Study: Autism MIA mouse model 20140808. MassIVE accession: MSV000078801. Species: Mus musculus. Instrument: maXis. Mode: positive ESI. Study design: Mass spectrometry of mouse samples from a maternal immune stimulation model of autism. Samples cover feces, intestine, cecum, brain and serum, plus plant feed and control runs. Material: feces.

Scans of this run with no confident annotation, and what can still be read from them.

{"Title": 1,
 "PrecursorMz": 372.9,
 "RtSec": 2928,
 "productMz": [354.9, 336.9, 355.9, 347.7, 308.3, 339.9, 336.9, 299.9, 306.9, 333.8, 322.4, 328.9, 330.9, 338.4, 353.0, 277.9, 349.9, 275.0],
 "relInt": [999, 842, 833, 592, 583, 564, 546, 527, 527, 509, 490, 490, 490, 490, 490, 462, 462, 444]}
Reads as inorganic or metal-containing ion.

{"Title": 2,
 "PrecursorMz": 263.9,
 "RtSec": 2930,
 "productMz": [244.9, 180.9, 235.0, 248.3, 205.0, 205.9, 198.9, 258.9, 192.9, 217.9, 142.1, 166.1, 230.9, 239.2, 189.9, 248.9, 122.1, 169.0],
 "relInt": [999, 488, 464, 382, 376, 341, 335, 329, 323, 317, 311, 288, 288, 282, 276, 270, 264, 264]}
Reads as inorganic or metal-containing ion.

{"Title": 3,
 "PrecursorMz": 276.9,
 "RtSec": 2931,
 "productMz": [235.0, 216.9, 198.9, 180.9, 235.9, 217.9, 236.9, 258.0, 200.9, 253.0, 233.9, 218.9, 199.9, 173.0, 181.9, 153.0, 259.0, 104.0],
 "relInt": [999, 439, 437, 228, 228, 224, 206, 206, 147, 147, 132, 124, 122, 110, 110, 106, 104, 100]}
Reads as inorganic or metal-containing ion.

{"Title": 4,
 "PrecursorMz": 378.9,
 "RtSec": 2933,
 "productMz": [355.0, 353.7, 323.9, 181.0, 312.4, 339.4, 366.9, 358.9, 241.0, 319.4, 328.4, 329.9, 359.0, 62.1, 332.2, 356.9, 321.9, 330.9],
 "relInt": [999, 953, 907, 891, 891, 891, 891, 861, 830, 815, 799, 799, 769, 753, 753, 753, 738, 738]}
Reads as inorganic or metal-containing ion.

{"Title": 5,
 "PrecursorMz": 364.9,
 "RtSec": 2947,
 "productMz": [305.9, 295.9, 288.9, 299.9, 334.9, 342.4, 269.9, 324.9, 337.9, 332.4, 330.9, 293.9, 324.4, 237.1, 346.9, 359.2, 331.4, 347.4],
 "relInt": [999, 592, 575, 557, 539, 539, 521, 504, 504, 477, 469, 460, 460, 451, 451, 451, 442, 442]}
Reads as inorganic or metal-containing ion.

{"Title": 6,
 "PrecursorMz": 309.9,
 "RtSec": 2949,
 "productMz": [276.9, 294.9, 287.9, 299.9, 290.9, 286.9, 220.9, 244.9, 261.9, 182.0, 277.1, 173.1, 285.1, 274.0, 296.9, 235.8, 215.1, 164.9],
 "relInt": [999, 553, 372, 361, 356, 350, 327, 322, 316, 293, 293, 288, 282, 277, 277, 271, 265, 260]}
Reads as inorganic or metal-containing ion.

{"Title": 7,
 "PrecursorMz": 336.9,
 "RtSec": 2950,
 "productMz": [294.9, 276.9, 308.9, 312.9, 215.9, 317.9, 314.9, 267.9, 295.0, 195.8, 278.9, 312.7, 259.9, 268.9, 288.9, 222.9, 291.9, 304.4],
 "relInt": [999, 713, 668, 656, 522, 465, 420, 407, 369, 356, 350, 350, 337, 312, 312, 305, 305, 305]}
Reads as inorganic or metal-containing ion.

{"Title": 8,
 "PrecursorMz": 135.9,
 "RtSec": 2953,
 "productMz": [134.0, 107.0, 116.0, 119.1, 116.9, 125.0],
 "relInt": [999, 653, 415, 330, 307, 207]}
Reads as inorganic or metal-containing ion.

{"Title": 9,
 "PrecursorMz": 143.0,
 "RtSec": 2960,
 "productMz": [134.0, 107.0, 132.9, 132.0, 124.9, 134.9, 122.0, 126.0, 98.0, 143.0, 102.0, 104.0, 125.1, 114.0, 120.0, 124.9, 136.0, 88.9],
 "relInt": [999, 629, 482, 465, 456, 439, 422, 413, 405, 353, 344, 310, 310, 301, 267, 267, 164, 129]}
Reads as inorganic or metal-containing ion.

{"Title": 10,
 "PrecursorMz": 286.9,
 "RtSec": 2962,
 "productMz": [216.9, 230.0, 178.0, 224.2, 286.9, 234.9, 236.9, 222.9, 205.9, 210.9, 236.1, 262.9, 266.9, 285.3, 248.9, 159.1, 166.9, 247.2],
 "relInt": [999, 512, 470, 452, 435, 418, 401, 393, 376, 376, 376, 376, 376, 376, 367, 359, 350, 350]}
Reads as inorganic or metal-containing ion.

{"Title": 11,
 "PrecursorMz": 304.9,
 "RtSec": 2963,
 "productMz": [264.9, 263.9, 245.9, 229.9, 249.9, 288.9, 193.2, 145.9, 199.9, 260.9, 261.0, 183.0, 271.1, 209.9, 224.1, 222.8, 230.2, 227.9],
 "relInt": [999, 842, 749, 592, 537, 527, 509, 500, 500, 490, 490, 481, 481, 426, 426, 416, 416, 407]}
Reads as inorganic or metal-containing ion.

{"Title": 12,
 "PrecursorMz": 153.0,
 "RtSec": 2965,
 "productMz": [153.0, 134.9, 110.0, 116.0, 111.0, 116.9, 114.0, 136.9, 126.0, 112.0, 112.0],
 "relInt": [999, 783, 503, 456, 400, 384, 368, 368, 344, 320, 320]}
Reads as inorganic or metal-containing ion.

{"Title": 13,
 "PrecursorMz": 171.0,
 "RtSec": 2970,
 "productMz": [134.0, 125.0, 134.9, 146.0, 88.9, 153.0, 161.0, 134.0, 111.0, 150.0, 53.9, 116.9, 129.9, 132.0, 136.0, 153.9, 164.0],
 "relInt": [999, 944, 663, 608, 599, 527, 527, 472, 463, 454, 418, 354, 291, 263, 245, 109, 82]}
Reads as inorganic or metal-containing ion.

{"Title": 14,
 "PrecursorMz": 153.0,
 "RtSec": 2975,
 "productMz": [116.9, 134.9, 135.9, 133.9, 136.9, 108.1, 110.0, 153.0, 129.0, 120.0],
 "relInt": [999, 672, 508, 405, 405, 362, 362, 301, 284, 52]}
Reads as inorganic or metal-containing ion.

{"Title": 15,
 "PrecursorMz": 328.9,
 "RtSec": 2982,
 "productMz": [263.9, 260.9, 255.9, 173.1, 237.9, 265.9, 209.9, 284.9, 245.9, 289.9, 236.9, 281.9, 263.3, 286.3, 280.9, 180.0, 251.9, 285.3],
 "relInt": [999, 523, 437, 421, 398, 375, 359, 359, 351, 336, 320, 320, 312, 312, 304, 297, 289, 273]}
Reads as inorganic or metal-containing ion.

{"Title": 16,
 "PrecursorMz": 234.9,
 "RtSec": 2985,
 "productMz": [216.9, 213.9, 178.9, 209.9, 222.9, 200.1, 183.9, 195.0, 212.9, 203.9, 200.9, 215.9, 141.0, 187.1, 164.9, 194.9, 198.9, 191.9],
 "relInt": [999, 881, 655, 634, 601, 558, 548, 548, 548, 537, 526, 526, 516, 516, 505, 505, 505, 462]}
Reads as inorganic or metal-containing ion.

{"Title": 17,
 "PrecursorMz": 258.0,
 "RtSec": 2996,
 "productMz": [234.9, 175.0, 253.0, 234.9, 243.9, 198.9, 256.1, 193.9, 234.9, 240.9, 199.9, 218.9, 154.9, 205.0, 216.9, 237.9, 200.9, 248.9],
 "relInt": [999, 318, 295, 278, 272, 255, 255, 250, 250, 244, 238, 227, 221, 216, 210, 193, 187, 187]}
Reads as inorganic or metal-containing ion.
